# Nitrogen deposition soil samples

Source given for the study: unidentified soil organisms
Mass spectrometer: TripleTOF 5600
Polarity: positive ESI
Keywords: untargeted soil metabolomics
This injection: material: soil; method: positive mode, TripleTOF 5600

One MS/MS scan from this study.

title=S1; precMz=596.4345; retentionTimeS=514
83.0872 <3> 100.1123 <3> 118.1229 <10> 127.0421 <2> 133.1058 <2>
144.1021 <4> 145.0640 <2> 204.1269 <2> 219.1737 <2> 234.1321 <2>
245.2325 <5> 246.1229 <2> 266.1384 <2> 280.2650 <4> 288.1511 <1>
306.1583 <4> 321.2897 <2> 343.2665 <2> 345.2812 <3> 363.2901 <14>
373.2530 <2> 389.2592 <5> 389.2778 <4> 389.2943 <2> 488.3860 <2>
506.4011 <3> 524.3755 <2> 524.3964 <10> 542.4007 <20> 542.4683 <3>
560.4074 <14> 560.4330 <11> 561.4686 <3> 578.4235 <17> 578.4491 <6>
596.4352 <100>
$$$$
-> Precursor loses H2O to 578.4235, 3 H2O to 542.4007. By mass alone: 118.1229 C6H16NO+, 100.1123 C6H14N+, 83.0872 C6H11+.
